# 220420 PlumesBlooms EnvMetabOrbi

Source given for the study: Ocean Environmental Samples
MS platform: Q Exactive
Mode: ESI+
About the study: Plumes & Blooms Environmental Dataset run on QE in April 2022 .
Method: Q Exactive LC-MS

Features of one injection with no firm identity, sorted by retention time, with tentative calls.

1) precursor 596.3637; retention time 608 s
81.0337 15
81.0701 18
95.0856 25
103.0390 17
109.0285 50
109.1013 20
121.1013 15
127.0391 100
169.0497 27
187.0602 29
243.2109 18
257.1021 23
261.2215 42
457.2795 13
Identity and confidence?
Likely formula C28H50O12 ([M+NH4]+, ion C28H54NO12+). Class: Saccharolipids. This scan alone may not settle the call.
Annotated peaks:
  81.0337 C5H5O+
  81.0701 C6H9+
  95.0856 C7H11+
  103.0390 C4H7O3+
  109.0285 C6H5O2+
  109.1013 C8H13+
  121.1013 C9H13+
  127.0391 C6H7O3+
  169.0497 C8H9O4+
  187.0602 C8H11O5+
  243.2109 C18H27+
  257.1021 C12H17O6+
  261.2215 C18H29O+

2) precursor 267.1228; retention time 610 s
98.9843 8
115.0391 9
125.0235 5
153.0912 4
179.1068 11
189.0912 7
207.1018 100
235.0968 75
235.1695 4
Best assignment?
Likely formula C14H18O5 ([M+H]+, ion C14H19O5+).
Annotated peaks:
  115.0391 C5H7O3+
  125.0235 C6H5O3+
  179.1068 C11H15O2+ (C3H4O3 lost)
  189.0912 C12H13O2+ (C2H6O3 lost)
  207.1018 C12H15O3+ (C2H4O2 lost)
  235.0968 C13H15O4+ (CH4O lost)

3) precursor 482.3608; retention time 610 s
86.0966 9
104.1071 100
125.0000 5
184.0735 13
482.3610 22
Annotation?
Probably LPC O-16:0, C24H52NO6P, as [M+H]+.
Annotated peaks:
  86.0966 C5H12N+
  104.1071 C5H14NO+
  125.0000 C2H6O4P+
  184.0735 C5H15NO4P+
  482.3610 C24H53NO6P+ precursor
